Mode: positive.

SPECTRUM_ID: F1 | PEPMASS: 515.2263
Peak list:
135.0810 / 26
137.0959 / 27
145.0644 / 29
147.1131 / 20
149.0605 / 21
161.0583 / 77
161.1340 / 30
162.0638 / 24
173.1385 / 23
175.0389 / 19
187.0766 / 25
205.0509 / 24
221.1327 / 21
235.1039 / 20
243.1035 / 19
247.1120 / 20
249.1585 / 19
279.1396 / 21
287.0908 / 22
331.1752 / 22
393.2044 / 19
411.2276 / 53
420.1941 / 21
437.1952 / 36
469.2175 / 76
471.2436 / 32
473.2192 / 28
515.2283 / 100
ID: Best ion formula, uncertain: C28H35O9+. Estimated probability 0.73. Elutes at 3.4 min.
Peak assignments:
  515.2283 precursor
  473.2192 C26H33O8+
  469.2175 C27H33O7+
  437.1952 C26H29O6+
  393.2044 C25H29O4+
  331.1752 C16H27O7+
  287.0908 C16H15O5+
  247.1120 C18H15O+
  221.1327 C17H17+
  175.0389 C10H7O3+
  161.0583 C10H9O2+
  149.0605 C9H9O2+
  145.0644 C10H9O+
  137.0959 C9H13O+
  135.0810 C9H11O+

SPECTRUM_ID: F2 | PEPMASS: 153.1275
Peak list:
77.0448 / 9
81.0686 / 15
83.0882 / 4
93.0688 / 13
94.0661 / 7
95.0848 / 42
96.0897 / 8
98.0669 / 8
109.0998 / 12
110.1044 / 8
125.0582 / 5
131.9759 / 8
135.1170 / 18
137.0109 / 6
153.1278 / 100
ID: Likely formula C10H16O ([M+H]+, ion C10H17O+). Estimated probability 0.82. Elutes at 5.6 min.
Peak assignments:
  153.1278 precursor
  135.1170 C10H15+
  109.0998 C8H13+
  95.0848 C7H11+
  93.0688 C7H9+
  81.0686 C6H9+
Ranked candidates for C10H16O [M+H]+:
  Perillyl alcohol, C=C(C)C1CC=C(CO)CC1: 22%
  Fenchone, CC12CCC(C1)C(C)(C)C2=O: 8%
  other: 70%

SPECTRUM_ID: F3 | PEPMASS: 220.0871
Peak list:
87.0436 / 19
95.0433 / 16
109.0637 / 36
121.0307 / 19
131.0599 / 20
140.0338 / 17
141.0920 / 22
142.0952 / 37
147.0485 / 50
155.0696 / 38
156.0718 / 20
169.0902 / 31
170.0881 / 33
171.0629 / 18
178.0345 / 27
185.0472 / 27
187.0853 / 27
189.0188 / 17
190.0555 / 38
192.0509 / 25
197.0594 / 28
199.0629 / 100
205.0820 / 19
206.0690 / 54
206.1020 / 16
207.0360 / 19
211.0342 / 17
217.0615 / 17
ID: Mass differences fit CH2O2 + H2O to 156.0718. No confident formula. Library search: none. Elutes at 4.6 min.

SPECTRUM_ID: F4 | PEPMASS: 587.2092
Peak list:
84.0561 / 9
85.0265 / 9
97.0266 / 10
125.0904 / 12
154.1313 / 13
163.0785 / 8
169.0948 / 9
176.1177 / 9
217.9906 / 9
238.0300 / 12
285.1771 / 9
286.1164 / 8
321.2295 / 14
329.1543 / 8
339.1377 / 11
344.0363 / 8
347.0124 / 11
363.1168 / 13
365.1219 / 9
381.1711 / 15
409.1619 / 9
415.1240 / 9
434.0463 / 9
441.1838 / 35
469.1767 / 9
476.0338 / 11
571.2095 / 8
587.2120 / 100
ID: Best ion formula, uncertain: C28H36NaO12+. Estimated probability 0.53. Elutes at 2.4 min.
Peak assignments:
  587.2120 precursor
  441.1838 C23H30NaO7+
  415.1240 C18H23O11+
  363.1168 C20H20NaO5+
  339.1377 C15H24NaO7+
  329.1543 C14H26NaO7+
  97.0266 C3H6NaO2+
  85.0265 C2H6NaO2+

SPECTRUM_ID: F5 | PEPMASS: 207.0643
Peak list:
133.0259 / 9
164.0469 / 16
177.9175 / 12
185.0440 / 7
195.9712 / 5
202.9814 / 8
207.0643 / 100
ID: Best ion formula, uncertain: C11H11O4+. This scan alone may not settle the call. Elutes at 5.5 min.

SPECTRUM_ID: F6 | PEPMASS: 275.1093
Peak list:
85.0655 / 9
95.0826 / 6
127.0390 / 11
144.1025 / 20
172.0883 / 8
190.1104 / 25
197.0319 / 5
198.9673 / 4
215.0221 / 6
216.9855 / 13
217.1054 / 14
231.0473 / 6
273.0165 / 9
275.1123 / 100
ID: No confident formula. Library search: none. Elutes at 1.4 min.

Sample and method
Organism: Citrus medica
Instrument: maXis 4G
Run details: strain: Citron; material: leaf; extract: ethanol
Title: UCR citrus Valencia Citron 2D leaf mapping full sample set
